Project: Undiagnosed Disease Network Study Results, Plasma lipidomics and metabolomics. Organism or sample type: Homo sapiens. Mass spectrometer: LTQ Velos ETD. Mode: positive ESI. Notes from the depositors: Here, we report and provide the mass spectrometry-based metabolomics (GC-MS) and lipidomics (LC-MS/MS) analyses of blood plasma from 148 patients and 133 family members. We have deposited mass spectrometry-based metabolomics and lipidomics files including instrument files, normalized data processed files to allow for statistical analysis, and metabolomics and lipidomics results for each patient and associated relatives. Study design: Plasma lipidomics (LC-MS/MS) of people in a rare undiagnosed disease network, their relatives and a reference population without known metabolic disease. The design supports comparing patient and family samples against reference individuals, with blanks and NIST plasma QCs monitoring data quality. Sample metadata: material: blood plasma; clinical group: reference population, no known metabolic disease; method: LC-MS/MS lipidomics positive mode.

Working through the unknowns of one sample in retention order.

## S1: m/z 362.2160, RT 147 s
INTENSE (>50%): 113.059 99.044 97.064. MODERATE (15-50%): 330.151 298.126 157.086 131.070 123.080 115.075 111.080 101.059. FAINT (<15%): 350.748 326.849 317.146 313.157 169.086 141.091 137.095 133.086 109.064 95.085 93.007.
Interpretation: Likely formula C17H28O7 ([M+NH4]+, ion C17H32NO7+).
Peaks: 169.086: C9H13O3+ | 157.086: C8H13O3+ | 141.091: C8H13O2+ | 137.095: C9H13O+ | 133.086: C6H13O3+ | 131.070: C6H11O3+ | 123.080: C8H11O+ | 115.075: C6H11O2+ | 113.059: C6H9O2+ | 111.080: C7H11O+ | 109.064: C7H9O+ | 101.059: C5H9O2+ | 99.044: C5H7O2+ | 97.064: C6H9O+ | 95.085: C7H11+

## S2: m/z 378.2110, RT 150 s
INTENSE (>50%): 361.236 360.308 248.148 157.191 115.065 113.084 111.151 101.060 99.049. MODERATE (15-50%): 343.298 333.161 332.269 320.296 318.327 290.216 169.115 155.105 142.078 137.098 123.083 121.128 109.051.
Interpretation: Best ion formula, uncertain: C17H32NO8+. This ion alone may not settle the call.

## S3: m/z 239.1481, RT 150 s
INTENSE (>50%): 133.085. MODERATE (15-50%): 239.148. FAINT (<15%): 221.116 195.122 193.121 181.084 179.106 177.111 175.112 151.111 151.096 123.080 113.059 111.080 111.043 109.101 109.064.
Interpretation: Likely pentaethylene glycol, OCCOCCOCCOCCOCCO (C10H22O6, [M+H]+). Likely class: Organooxygen compounds.
Structure candidates for C10H22O6 [M+H]+, most likely first: pentaethylene glycol, OCCOCCOCCOCCOCCO, p=89% | not listed, p=11%
Peaks: 239.148: precursor | 195.122: C8H19O5+ | 177.111: C8H17O4+ | 151.096: C6H15O4+ | 133.085: C6H13O3+

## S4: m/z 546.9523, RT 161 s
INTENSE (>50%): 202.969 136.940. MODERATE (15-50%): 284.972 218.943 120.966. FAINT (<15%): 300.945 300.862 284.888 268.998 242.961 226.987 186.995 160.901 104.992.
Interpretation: Reads as inorganic or metal-containing ion.

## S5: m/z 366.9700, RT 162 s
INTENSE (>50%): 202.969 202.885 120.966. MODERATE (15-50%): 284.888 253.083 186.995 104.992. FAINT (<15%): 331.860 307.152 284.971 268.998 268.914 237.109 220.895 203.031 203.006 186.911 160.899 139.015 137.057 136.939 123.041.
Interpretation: Reads as inorganic or metal-containing ion.

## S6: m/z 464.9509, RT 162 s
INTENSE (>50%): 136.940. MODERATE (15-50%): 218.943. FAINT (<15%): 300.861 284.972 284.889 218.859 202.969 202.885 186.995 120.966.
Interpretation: Reads as inorganic or metal-containing ion.

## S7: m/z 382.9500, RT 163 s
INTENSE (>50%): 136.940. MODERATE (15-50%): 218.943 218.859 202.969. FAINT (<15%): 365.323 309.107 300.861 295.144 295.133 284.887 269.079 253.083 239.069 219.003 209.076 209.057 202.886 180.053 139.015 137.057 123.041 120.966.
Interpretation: Reads as inorganic or metal-containing ion.

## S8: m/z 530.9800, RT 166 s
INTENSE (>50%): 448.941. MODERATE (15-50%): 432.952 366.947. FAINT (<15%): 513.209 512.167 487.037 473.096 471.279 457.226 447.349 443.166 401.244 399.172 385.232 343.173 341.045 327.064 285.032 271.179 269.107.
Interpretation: Reads as inorganic or metal-containing ion. This scan alone may not settle the call.

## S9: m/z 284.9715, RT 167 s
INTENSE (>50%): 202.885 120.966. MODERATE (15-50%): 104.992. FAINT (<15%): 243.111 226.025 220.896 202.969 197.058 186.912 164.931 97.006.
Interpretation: Reads as inorganic or metal-containing ion.

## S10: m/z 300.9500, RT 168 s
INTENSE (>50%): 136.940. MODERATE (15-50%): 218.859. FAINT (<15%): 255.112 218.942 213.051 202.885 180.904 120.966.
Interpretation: Reads as inorganic or metal-containing ion.

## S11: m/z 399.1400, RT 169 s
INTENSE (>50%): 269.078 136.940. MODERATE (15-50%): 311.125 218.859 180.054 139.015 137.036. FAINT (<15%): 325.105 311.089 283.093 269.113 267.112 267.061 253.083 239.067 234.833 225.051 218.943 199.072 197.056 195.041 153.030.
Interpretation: Best ion formula, uncertain: C20H24NaO7+.
Structure candidates for C20H24O7 [M+Na]+, most likely first: C=C1C(=O)OC2C1C(OC(=O)C1(C)OC1C)C(=O)C1(C)C=CCC(C)(O)C21, p=14% | not listed, p=86%
Peaks: 311.125: C17H20NaO4+ | 311.089: C16H16NaO5+ | 283.093: C15H16NaO4+ | 269.113: C15H18NaO3+ | 269.078: C14H14NaO4+ | 253.083: C14H14NaO3+ | 239.067: C13H12NaO3+ | 225.051: C12H10NaO3+ | 199.072: C11H12NaO2+ | 197.056: C11H10NaO2+ | 195.041: C11H8NaO2+ | 180.054: C11H9NaO+• | 153.030: C9H6NaO+

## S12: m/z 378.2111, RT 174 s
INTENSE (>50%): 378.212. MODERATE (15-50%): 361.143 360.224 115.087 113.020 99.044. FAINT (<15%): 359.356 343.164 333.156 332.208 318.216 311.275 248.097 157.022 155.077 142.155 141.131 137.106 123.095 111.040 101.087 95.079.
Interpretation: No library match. Formula: undetermined. Fragments with one fitting formula: 99.044 C5H7O2+.

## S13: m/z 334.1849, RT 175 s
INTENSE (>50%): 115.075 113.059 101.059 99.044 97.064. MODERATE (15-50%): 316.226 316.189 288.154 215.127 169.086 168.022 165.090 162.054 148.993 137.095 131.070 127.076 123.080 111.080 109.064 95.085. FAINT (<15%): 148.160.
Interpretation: Ion formula C15H28NO7+; adduct and structure open. This scan alone may not settle the call.
Peaks: 215.127: C11H19O4+ | 169.086: C9H13O3+ | 165.090: C10H13O2+ | 162.054: C9H8NO2+ | 131.070: C6H11O3+ | 123.080: C8H11O+ | 115.075: C6H11O2+ | 113.059: C6H9O2+ | 111.080: C7H11O+ | 109.064: C7H9O+ | 101.059: C5H9O2+ | 99.044: C5H7O2+ | 97.064: C6H9O+ | 95.085: C7H11+

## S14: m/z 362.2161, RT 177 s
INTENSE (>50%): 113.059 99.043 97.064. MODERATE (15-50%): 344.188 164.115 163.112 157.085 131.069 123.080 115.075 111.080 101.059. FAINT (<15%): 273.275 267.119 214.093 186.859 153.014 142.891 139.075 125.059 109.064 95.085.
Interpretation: Likely formula C17H28O7 ([M+NH4]+, ion C17H32NO7+).
Peaks: 163.112: C11H15O+ | 157.085: C8H13O3+ | 139.075: C8H11O2+ | 131.069: C6H11O3+ | 125.059: C7H9O2+ | 123.080: C8H11O+ | 115.075: C6H11O2+ | 113.059: C6H9O2+ | 111.080: C7H11O+ | 109.064: C7H9O+ | 101.059: C5H9O2+ | 99.043: C5H7O2+ | 97.064: C6H9O+ | 95.085: C7H11+

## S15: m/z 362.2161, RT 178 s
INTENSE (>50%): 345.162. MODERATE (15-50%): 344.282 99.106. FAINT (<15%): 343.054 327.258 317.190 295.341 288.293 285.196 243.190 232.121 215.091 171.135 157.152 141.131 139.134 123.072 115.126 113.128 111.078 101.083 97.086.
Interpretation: Ion formula C17H32NO7+; adduct and structure open. This scan alone may not settle the call.

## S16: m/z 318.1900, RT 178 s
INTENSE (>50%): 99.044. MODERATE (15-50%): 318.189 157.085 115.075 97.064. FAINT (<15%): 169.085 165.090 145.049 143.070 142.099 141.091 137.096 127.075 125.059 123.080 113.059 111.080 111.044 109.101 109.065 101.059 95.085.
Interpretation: Likely formula C15H24O6 ([M+NH4]+, ion C15H28NO6+).
Structure candidates for C15H24O6 [M+NH4]+, most likely first: CC=COC1C(C2COC(C)(C)O2)OC2OC(C)(C)OC21, p=11% | not listed, p=89%
Peaks: 318.189: precursor | 169.085: C9H13O3+ | 165.090: C10H13O2+ | 157.085: C8H13O3+ | 145.049: C6H9O4+ | 141.091: C8H13O2+ | 125.059: C7H9O2+ | 123.080: C8H11O+ | 115.075: C6H11O2+ | 113.059: C6H9O2+ | 111.080: C7H11O+ | 111.044: C6H7O2+ | 109.065: C7H9O+ | 101.059: C5H9O2+ | 99.044: C5H7O2+ | 97.064: C6H9O+ | 95.085: C7H11+

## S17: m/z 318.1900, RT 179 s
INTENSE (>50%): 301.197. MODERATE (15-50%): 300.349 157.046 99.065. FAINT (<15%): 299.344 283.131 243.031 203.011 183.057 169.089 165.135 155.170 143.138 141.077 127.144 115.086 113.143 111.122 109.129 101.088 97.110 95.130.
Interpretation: Ion formula C15H28NO6+; adduct and structure open. This scan alone may not settle the call. Some main peaks are unassigned, so the spectrum may be mixed.

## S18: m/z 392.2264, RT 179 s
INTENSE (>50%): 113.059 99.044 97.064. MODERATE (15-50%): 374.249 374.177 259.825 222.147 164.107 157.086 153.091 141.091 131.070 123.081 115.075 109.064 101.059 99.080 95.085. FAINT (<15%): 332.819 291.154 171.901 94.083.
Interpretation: Best ion formula, uncertain: C18H34NO8+. This ion alone may not settle the call.
Peaks: 164.107: C10H14NO+ | 157.086: C8H13O3+ | 153.091: C9H13O2+ | 141.091: C8H13O2+ | 131.070: C6H11O3+ | 123.081: C8H11O+ | 115.075: C6H11O2+ | 113.059: C6H9O2+ | 109.064: C7H9O+ | 101.059: C5H9O2+ | 99.080: C6H11O+ | 99.044: C5H7O2+ | 97.064: C6H9O+ | 95.085: C7H11+

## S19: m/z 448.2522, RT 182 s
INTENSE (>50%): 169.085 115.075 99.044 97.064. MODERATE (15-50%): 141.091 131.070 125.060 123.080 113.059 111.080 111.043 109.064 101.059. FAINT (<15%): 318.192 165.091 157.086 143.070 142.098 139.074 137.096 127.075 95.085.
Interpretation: Best ion formula, uncertain: C21H38NO9+.
Peaks: 169.085: C9H13O3+ | 165.091: C10H13O2+ | 157.086: C8H13O3+ | 143.070: C7H11O3+ | 141.091: C8H13O2+ | 137.096: C9H13O+ | 131.070: C6H11O3+ | 127.075: C7H11O2+ | 125.060: C7H9O2+ | 123.080: C8H11O+ | 115.075: C6H11O2+ | 113.059: C6H9O2+ | 111.080: C7H11O+ | 111.043: C6H7O2+ | 109.064: C7H9O+ | 101.059: C5H9O2+ | 99.044: C5H7O2+ | 97.064: C6H9O+ | 95.085: C7H11+

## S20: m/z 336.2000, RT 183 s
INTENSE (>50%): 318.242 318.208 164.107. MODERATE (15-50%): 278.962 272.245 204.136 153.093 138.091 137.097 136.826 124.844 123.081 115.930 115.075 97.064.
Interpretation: Best ion formula, uncertain: C15H30NO7+. This ion alone may not settle the call.

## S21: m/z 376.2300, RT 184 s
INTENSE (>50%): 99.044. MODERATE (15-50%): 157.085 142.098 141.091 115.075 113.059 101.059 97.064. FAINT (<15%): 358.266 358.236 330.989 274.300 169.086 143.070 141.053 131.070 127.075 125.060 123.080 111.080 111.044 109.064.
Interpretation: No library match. Ranked ion formulas (unconfirmed): C16H35NNaO7+, score 0.68; C18H34NO7+, score 0.15. Top candidate: [M+Na]+ of C16H35NO7. Under C16H35NNaO7+: assigned ions: 169.086 C9H13O3+, 157.085 C8H13O3+, 143.070 C7H11O3+, 141.091 C8H13O2+, 131.070 C6H11O3+, 127.075 C7H11O2+, 125.060 C7H9O2+, 123.080 C8H11O+, 115.075 C6H11O2+, 113.059 C6H9O2+, 111.080 C7H11O+, 111.044 C6H7O2+, 109.064 C7H9O+, 101.059 C5H9O2+, 99.044 C5H7O2+, 97.064 C6H9O+.

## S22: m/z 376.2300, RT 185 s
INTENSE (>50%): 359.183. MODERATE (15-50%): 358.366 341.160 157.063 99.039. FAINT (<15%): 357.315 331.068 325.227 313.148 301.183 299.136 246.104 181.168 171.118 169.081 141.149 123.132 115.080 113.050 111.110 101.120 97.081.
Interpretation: Best ion formula, uncertain: C18H34NO7+. This scan alone may not settle the call. Some main peaks are unassigned, so the spectrum may be mixed.
